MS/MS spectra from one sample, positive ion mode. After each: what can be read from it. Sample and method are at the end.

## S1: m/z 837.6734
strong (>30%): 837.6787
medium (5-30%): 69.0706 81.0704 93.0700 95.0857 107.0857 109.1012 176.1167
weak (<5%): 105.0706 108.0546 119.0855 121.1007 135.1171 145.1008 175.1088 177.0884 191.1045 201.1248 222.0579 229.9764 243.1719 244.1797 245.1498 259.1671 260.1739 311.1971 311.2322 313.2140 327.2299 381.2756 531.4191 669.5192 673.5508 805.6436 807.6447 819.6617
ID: Small ions: 145.1008 C11H13+, 119.0855 C9H11+, 109.1012 C8H13+, 107.0857 C8H11+, 105.0706 C8H9+, 95.0857 C7H11+, 93.0700 C7H9+, 81.0704 C6H9+, 69.0706 C5H9+. tR 10.3 min.

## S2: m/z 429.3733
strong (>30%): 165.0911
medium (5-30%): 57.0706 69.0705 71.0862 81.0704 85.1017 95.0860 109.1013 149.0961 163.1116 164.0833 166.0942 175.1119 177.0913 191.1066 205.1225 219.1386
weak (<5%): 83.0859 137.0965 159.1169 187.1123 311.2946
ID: Small ions: 149.0961 C10H13O+, 109.1013 C8H13+, 95.0860 C7H11+, 85.1017 C6H13+, 81.0704 C6H9+, 71.0862 C5H11+, 69.0705 C5H9+. tR 10.3 min.

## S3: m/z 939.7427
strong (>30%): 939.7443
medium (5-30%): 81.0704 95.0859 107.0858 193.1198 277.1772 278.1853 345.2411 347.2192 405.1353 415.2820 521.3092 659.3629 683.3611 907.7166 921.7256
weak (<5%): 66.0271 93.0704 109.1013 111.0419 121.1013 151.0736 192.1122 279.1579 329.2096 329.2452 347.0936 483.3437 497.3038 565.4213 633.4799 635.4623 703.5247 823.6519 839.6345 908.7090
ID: Small ions: 109.1013 C8H13+, 107.0858 C8H11+, 95.0859 C7H11+, 93.0704 C7H9+, 81.0704 C6H9+. tR 10.3 min.

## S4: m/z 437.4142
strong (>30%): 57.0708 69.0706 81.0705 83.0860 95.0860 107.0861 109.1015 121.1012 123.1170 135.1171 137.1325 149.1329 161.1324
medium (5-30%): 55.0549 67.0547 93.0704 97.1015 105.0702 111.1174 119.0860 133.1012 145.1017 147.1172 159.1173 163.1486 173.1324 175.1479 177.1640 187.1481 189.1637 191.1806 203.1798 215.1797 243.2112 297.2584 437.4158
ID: Small ions: 173.1324 C13H17+, 163.1486 C12H19+, 161.1324 C12H17+, 159.1173 C12H15+, 149.1329 C11H17+, 145.1017 C11H13+, 137.1325 C10H17+, 123.1170 C9H15+, 119.0860 C9H11+, 111.1174 C8H15+, 109.1015 C8H13+, 107.0861 C8H11+, 105.0702 C8H9+, 97.1015 C7H13+, 95.0860 C7H11+, 93.0704 C7H9+, 83.0860 C6H11+, 81.0705 C6H9+, 69.0706 C5H9+, 67.0547 C5H7+, 55.0549 C4H7+. tR 10.3 min.

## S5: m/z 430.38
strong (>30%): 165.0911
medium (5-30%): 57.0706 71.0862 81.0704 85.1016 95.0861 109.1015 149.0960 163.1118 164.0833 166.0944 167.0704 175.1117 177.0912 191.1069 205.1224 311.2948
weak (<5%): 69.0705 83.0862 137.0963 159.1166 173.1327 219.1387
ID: Small ions: 163.1118 C11H15O+, 149.0960 C10H13O+, 109.1015 C8H13+, 95.0861 C7H11+, 85.1016 C6H13+, 81.0704 C6H9+, 71.0862 C5H11+, 57.0706 C4H9+. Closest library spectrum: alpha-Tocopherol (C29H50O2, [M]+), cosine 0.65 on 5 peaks; too weak to name it. tR 10.3 min.

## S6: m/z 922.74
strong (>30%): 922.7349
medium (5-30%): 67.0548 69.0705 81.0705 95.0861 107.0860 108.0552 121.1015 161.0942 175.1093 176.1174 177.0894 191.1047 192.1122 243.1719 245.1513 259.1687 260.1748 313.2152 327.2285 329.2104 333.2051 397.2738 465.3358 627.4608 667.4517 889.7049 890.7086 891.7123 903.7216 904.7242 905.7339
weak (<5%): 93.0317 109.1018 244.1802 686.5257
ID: Small ions: 109.1018 C8H13+, 108.0552 C5H6N3+, 107.0860 C8H11+, 95.0861 C7H11+, 81.0705 C6H9+, 69.0705 C5H9+, 67.0548 C5H7+. tR 10.3 min.

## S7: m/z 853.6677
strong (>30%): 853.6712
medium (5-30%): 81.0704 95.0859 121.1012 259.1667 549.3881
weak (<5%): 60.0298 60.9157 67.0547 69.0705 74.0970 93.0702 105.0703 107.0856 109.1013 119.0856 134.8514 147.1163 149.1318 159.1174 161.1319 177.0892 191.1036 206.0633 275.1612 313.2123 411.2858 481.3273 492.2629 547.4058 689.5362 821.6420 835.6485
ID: Small ions: 159.1174 C12H15+, 119.0856 C9H11+, 109.1013 C8H13+, 107.0856 C8H11+, 105.0703 C8H9+, 95.0859 C7H11+, 93.0702 C7H9+, 81.0704 C6H9+, 74.0970 C4H12N+, 69.0705 C5H9+, 67.0547 C5H7+. tR 10.3 min.

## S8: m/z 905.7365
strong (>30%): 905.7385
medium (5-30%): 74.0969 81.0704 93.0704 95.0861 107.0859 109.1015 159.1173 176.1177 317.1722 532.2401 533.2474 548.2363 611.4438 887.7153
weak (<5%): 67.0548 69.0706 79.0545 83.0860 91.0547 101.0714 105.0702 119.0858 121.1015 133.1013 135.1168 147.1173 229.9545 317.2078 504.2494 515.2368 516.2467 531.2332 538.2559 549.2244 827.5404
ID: Small ions: 159.1173 C12H15+, 119.0858 C9H11+, 109.1015 C8H13+, 107.0859 C8H11+, 105.0702 C8H9+, 101.0714 C4H9N2O+, 95.0861 C7H11+, 93.0704 C7H9+, 91.0547 C7H7+, 83.0860 C6H11+, 81.0704 C6H9+, 79.0545 C6H7+, 74.0969 C4H12N+, 69.0706 C5H9+, 67.0548 C5H7+. Possible markers: 91.0547 (benzyl or tropylium). tR 10.3 min.

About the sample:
Sample origin: Euphorbiaceae
MS platform: Q-Exactive Plus
Study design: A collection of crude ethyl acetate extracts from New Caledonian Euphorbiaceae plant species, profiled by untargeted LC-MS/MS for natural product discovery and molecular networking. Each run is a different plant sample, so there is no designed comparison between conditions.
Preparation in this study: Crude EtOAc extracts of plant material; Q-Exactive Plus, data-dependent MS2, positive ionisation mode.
Material: plant crude extract
Extract: ethyl acetate
Method: Q-Exactive Plus, ddMS2, positive mode
Setting: New Caledonia
Title: New Caledonian Euphorbiaceae part1
